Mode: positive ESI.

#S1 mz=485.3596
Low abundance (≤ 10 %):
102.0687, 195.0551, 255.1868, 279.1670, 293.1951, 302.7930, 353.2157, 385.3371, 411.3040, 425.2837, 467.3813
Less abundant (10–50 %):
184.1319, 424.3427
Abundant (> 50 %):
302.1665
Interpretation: The ion is C26H49N2O6+. This scan alone may not settle the call. Much of the strong signal is not assigned to this ion. Retention 5.3 min.

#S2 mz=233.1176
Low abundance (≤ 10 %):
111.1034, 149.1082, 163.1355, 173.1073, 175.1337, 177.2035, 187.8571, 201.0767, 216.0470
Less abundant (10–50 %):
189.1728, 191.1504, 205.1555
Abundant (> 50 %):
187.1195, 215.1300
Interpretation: The ion is C14H17O3+. This scan alone may not settle the call. Much of the strong signal is not assigned to this ion. Retention 5.9 min.

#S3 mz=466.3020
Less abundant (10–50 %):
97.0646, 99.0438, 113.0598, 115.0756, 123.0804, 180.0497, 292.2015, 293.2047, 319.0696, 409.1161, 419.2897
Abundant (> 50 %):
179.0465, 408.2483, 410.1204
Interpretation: Small ions: 115.0756 C6H11O2+. Retention 6.1 min.

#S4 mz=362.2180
Less abundant (10–50 %):
92.0575, 95.0855 [C7H11+], 109.1011 [C8H13+], 111.0800 [C7H11O+], 115.0751 [C6H11O2+], 260.1762, 344.1903, 344.2298
Abundant (> 50 %):
91.0541 [C7H7+], 97.0649 [C6H9O+], 99.0440 [C5H7O2+], 101.0598 [C5H9O2+], 113.0597 [C6H9O2+], 123.0802 [C8H11O+]
Interpretation: Likely formula C17H28O7 ([M+NH4]+, ion C17H32NO7+). This scan alone may not settle the call. (p = 0.75). Retention 5.6 min.

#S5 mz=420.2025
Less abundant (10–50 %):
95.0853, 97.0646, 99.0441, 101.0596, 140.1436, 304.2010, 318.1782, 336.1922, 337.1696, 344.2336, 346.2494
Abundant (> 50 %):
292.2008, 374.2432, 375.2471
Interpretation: Small ions: 140.1436 C9H18N+, 95.0853 C7H11+. Retention 6.3 min.

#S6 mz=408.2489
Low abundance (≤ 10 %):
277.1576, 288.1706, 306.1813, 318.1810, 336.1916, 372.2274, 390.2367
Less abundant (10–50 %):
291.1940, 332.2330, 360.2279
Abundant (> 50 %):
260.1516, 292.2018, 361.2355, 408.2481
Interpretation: Ranked ion formulas (unconfirmed): C21H34N3O5+ (score 0.47, explains 100%). Retention 6.0 min.

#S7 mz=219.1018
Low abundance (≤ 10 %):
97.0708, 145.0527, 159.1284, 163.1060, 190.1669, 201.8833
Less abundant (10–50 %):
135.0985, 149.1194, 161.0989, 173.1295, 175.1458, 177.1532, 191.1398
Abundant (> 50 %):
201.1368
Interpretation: Ion formula probably C13H15O3+. This scan alone may not settle the call. Much of the strong signal is not assigned to this ion. Retention 6.4 min.

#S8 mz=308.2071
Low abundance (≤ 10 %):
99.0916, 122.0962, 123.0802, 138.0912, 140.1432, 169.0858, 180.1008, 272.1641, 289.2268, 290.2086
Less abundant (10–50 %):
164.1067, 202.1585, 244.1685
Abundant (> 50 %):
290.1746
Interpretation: Ranked ion formulas (unconfirmed): C15H26N5O2+ (score 0.10, explains 84%). Small ions: 140.1432 C9H18N+, 99.0916 C5H11N2+. Retention 5.3 min.

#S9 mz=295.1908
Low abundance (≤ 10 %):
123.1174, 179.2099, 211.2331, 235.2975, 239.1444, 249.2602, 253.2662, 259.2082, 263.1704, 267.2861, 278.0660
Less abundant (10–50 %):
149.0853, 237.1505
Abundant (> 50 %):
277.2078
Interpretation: Ion formula probably C17H27O4+. This scan alone may not settle the call. Much of the strong signal is not assigned to this ion. Retention 6.6 min.

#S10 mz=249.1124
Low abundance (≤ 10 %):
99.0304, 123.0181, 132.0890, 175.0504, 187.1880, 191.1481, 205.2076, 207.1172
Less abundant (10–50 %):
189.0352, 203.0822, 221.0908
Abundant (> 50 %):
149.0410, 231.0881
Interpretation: The ion is C14H17O4+. This scan alone may not settle the call. Much of the strong signal is not assigned to this ion. Retention 5.7 min.

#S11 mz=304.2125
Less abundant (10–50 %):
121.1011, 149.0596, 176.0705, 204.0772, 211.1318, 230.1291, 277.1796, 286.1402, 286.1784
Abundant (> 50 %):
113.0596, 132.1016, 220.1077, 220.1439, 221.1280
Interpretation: Unassigned. Retention 5.6 min.

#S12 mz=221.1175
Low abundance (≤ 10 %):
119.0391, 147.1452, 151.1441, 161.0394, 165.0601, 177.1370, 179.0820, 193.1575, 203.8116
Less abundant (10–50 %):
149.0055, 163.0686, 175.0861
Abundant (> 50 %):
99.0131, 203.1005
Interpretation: The ion is C13H17O3+. This scan alone may not settle the call. Much of the strong signal is not assigned to this ion. Retention 6.2 min.

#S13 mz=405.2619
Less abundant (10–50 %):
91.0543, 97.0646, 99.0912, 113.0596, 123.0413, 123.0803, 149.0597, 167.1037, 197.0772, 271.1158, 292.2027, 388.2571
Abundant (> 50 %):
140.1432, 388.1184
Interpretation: Small ions: 140.1432 C9H18N+, 99.0912 C5H11N2+, 91.0543 C7H7+. Retention 5.8 min.

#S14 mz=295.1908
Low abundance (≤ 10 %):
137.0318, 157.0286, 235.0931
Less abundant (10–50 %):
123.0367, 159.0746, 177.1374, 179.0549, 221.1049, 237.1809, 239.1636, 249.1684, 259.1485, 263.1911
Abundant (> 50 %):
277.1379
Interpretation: The ion is C17H27O4+. This scan alone may not settle the call. Much of the strong signal is not assigned to this ion. Retention 5.6 min.

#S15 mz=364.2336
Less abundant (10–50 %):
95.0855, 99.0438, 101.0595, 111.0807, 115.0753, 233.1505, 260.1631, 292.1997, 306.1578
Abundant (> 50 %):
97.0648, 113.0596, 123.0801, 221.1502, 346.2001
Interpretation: Small ions: 111.0807 C7H11O+, 95.0855 C7H11+. Retention 5.0 min.

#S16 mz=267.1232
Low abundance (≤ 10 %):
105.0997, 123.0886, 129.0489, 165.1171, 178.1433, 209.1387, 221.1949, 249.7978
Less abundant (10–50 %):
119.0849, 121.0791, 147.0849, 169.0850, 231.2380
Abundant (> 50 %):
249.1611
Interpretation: Ion formula probably C14H19O5+. This scan alone may not settle the call. Much of the strong signal is not assigned to this ion. Retention 6.6 min.

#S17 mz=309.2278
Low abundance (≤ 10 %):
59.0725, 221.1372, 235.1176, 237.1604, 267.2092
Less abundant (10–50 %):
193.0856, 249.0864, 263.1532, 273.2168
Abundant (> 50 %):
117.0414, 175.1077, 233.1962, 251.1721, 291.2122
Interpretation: Ion formula probably C15H33O6+. This scan alone may not settle the call. Much of the strong signal is not assigned to this ion. Retention 5.0 min.

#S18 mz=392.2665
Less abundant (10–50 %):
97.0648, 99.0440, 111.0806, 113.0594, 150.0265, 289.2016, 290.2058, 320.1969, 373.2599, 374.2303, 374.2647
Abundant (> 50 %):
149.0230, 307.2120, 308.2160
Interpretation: Not annotated. Retention 5.5 min.

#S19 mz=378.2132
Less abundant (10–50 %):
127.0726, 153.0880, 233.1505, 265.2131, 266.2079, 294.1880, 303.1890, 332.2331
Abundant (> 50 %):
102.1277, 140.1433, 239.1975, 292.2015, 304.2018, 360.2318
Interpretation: Small ions: 140.1433 C9H18N+, 102.1277 C6H16N+. Retention 6.4 min.

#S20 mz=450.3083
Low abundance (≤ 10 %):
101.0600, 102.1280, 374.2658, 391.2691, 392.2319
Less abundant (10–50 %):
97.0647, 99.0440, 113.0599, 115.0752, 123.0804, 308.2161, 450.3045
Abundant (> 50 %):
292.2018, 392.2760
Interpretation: Small ions: 102.1280 C6H16N+, 101.0600 C5H9O2+. Retention 5.8 min.

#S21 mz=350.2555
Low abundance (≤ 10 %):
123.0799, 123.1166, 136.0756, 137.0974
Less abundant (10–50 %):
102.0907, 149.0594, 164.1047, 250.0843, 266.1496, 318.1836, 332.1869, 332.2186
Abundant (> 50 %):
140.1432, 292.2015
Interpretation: Small ions: 140.1432 C9H18N+, 123.1166 C9H15+. Retention 5.7 min.

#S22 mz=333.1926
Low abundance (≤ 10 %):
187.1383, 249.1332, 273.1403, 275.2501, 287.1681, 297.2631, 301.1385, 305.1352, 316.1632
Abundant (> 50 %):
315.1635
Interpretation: The ion is C17H25N4O3+. This scan alone may not settle the call. Much of the strong signal is not assigned to this ion. Retention 6.1 min.

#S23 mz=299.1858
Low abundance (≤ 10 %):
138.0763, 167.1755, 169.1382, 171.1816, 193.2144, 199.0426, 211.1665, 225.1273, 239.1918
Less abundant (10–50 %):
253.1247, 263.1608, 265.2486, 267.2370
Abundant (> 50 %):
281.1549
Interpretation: Ion formula probably C16H27O5+. This scan alone may not settle the call. Much of the strong signal is not assigned to this ion. Retention 5.2 min.

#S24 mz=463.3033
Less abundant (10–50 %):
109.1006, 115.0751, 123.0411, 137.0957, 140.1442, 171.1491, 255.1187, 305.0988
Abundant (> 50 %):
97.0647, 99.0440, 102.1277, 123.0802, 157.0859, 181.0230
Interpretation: Small ions: 140.1442 C9H18N+, 109.1006 C8H13+, 102.1277 C6H16N+. Retention 6.2 min.

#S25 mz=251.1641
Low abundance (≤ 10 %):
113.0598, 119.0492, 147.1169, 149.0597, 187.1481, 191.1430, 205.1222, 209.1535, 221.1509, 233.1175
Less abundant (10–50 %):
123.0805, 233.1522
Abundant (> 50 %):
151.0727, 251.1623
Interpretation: Ion formula probably C15H23O3+. Retention 5.1 min.

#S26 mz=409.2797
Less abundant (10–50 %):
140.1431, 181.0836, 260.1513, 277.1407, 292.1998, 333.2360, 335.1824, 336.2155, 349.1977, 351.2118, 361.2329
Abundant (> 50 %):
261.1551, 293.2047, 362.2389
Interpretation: Small ions: 140.1431 C9H18N+. Retention 5.9 min.

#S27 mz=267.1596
Low abundance (≤ 10 %):
121.1012 [C9H13+ (C6H10O4 lost)], 125.0960 [C8H13O+ (C7H10O3 lost)], 139.0753 [C8H11O2+ (C7H12O2 lost)], 197.0790, 203.1427 [C14H19O+ (CH2O2 + H2O lost)], 207.1376 [C13H19O2+ (C2H4O2 lost)], 221.1529 [C14H21O2+ (CH2O2 lost)], 231.1374 [C15H19O2+ (2 H2O lost)], 249.1462
Less abundant (10–50 %):
123.0804 [C8H11O+ (C7H12O3 lost)], 140.1069, 169.0857 [C9H13O3+ (C6H10O lost)], 209.1169 [C12H17O3+ (C3H6O lost)]
Abundant (> 50 %):
267.1573 [C15H23O4+ precursor]
Interpretation: Likely formula C15H22O4 ([M+H]+, ion C15H23O4+). (p = 0.87). Retention 5.1 min.

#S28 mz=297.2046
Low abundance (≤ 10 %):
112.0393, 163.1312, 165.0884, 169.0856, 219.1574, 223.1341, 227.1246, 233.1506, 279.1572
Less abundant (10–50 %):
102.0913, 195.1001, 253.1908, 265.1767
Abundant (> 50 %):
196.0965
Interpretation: Unknown. Retention 5.9 min.

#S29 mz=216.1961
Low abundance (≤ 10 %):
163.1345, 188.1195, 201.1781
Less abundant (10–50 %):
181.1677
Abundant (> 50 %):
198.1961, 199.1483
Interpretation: Ion formula probably C12H26NO2+. Much of the strong signal is not assigned to this ion. Retention 5.5 min.

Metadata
Organism or sample type: Homo sapiens
Acquired on: LTQ Orbitrap Velos
Preparation in this study: MPLEx chloroform/methanol extraction of cells, lipid (organic) phase dried; LC-MS/MS lipidomics in positive mode on a C18 HSS T3 column, LTQ Orbitrap Velos.
Method: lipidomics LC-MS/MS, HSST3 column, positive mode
Material: primary lung fibroblasts
Treatment: icMERS-CoV infection
Time: 36 h
Dataset: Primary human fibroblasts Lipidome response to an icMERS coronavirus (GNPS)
